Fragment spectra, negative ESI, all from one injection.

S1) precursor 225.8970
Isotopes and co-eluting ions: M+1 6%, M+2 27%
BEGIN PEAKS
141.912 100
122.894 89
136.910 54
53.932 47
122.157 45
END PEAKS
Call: Reads as inorganic or metal-containing ion. Estimated probability 0.65. RT = 259 s CE 40.

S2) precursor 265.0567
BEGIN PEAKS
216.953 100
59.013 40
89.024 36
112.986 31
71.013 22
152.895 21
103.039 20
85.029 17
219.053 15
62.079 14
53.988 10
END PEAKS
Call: Ion formula probably C9H13O9-. The spectrum may be mixed. RT = 261 s CE 40.

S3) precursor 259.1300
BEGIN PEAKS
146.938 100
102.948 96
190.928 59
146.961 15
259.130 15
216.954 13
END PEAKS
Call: Reads as inorganic or metal-containing ion. Estimated probability 0.80. The spectrum may be mixed. RT = 262 s CE 40.

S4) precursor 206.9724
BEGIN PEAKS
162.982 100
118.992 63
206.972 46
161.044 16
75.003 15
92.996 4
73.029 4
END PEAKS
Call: Mass differences fit CO2 to 162.982. No confident formula. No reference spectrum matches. The spectrum may be mixed. RT = 261 s CE 40.

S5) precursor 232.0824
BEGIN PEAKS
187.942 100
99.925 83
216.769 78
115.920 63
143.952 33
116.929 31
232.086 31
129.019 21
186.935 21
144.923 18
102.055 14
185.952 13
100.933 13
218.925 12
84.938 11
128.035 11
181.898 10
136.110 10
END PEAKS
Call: Reads as inorganic or metal-containing ion. Estimated probability 0.80. The spectrum may be mixed. RT = 260 s CE 40.

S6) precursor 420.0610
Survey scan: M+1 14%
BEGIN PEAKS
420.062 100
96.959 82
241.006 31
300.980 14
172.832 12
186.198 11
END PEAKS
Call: Tentative formulas, best first: C15H18NO11S-, score 0.40. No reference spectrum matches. RT = 258 s CE 40.

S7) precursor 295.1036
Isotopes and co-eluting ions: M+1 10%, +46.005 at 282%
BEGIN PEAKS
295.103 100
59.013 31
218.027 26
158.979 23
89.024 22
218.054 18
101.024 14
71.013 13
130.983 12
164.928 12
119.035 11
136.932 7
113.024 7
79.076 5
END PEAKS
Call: Composition C11H19O9-; not identified further. RT = 261 s CE 40.

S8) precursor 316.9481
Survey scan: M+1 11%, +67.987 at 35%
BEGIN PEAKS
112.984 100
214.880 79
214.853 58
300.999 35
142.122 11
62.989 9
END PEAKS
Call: Reads as inorganic or metal-containing ion. Estimated probability 0.65. RT = 259 s CE 40.

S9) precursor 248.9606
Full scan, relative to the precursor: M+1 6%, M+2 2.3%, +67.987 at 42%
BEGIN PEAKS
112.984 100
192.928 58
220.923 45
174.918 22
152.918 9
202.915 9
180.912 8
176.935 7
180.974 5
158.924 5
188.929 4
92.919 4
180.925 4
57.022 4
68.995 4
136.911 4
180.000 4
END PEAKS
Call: Reads as inorganic or metal-containing ion. Estimated probability 0.80. RT = 260 s CE 40.

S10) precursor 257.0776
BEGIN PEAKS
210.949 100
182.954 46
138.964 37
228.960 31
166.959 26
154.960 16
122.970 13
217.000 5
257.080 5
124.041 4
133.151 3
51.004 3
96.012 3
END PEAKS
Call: Reads as inorganic or metal-containing ion. Estimated probability 0.80. The spectrum may be mixed. RT = 261 s CE 40.

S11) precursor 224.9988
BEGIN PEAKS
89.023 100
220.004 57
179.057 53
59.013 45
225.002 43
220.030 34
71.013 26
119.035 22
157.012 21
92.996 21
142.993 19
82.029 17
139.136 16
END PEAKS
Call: No confident formula. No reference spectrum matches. The spectrum may be mixed. RT = 259 s CE 40.

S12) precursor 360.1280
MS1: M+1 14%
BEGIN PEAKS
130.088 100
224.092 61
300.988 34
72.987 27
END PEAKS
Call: Ion formula probably C13H23NNaO9-. Another ion of the same compound would help confirm this. RT = 258 s CE 40.

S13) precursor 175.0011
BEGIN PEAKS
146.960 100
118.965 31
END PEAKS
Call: Reads as inorganic or metal-containing ion. Estimated probability 0.80. The spectrum may be mixed. RT = 261 s CE 40.

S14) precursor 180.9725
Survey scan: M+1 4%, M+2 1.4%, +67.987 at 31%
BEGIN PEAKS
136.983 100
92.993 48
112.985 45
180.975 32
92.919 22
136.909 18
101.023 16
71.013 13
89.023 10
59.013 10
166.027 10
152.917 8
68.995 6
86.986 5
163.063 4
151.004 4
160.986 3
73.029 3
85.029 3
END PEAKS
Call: Reads as inorganic or metal-containing ion. Estimated probability 0.80. RT = 261 s CE 40.

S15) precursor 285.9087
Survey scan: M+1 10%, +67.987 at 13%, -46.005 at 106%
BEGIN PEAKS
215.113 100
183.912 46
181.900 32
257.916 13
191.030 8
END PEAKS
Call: Reads as inorganic or metal-containing ion. This scan alone may not settle the call. Estimated probability 0.78. RT = 258 s CE 40.

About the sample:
Sample origin: Triticum aestivum
Mass spectrometer: Thermo Q Exactive HF-X Orbitrap
Sample: method: negative polarity, C18; extract: 80% methanol; strain: Zhoumai 22; material: grain; sample source: wheat grains; chromatography: Reversed phase; Thermo Hypersil GOLD C18 (100 x 2.1mm, 1.9um)
Project: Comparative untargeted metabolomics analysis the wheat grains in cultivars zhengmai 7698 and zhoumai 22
